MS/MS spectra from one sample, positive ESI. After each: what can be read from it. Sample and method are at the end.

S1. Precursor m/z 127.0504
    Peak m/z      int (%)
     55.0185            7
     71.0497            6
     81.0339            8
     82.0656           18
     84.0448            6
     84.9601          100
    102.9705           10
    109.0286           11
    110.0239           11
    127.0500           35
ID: Ion C5H7N2O2+, likely [M+H]+ of C5H6N2O2; structure open. tR 96 s.

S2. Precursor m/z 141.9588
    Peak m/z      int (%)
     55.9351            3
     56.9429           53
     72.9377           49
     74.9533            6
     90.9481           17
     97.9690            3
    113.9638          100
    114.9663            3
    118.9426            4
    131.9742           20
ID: Reads as inorganic or metal-containing ion. (p = 0.80). tR 97 s.

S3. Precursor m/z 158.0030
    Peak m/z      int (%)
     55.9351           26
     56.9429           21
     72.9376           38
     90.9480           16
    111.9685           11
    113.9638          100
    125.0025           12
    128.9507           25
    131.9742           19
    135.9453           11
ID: Reads as inorganic or metal-containing ion. (p = 0.80). tR 97 s.

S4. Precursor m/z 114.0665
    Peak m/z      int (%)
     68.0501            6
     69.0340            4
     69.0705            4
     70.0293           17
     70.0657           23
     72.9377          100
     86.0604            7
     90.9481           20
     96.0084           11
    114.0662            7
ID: Ion formula probably C4H8N3O+. tR 97 s.

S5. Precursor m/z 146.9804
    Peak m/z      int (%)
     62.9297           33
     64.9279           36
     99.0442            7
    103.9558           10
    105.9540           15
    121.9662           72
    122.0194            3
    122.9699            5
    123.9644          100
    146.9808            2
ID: Reads as inorganic or metal-containing ion. (p = 0.80). tR 97 s.

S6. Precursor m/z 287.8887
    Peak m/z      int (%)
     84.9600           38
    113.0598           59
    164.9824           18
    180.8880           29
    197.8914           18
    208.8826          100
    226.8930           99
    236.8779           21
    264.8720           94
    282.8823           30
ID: Reads as inorganic or metal-containing ion. (p = 0.80). tR 98 s.

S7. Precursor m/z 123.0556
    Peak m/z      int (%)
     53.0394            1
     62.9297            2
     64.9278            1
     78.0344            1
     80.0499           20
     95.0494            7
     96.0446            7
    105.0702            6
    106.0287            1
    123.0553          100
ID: Tentatively Nicotinamide, NC(=O)c1cccnc1 or a related isomer (C6H6N2O, [M+H]+). (p = 0.66). tR 98 s.
Chance of each structure for C6H6N2O [M+H]+: 0.43 Nicotinamide, NC(=O)c1cccnc1; 0.57 not listed
Peak formulas, by exact mass: 53.0394 C4H5+; 78.0344 C5H4N+; 80.0499 C5H6N+; 96.0446 C5H6NO+; 106.0287 C6H4NO+; 123.0553 precursor

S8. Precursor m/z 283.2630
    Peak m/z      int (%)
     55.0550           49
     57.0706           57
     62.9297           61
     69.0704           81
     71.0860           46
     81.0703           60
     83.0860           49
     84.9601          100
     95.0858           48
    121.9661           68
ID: The ion is C18H35O2+. (p = 1.00). tR 98 s.
Peak formulas, by exact mass: 55.0550 C4H7+; 57.0706 C4H9+; 69.0704 C5H9+; 71.0860 C5H11+; 81.0703 C6H9+; 83.0860 C6H11+; 95.0858 C7H11+

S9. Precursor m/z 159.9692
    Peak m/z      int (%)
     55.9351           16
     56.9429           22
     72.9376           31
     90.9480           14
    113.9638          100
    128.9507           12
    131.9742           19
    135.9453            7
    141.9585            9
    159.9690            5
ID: Reads as inorganic or metal-containing ion. (p = 0.80). tR 100 s.

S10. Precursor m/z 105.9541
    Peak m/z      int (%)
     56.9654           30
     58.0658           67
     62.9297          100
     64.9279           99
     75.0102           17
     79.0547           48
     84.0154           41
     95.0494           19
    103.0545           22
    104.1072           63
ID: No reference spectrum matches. Formula: undetermined. tR 100 s.

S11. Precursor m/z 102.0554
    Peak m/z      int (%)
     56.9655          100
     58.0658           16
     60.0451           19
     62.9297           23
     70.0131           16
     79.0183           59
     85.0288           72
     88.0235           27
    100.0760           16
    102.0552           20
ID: Ion formula probably C4H8NO2+. Much of the strong signal is not assigned to this ion. tR 100 s.

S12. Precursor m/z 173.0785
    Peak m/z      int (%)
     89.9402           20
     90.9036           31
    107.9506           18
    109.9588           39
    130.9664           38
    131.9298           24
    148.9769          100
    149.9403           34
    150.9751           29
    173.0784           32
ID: Ion formula probably C6H14NaO4+. The call may need more than this one scan. Much of the strong signal is not assigned to this ion. tR 100 s.

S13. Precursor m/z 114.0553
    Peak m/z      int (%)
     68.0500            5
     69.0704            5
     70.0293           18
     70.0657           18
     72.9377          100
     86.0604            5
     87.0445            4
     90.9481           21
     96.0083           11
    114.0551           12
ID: Ion C5H8NO2+, likely [M+H]+ of C5H7NO2; structure open. tR 101 s.

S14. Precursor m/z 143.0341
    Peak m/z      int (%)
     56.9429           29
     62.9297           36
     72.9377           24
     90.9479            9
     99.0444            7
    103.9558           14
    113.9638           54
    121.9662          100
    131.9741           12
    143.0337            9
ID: The ion is C6H7O4+. A better scan would help confirm this. Much of the strong signal is not assigned to this ion. tR 101 s.

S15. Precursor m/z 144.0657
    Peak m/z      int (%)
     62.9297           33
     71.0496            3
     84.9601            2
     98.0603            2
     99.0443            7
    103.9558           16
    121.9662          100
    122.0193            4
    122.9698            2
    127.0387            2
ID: The ion is C6H10NO3+. A better scan would help confirm this. Much of the strong signal is not assigned to this ion. tR 102 s.

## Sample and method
MS platform: Q Exactive Plus
Study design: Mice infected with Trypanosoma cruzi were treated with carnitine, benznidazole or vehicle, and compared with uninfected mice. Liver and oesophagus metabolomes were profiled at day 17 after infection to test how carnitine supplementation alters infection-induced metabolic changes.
Sample metadata: run type: pooled QC; method: C8 column, positive mode, Q Exactive Plus
Dataset: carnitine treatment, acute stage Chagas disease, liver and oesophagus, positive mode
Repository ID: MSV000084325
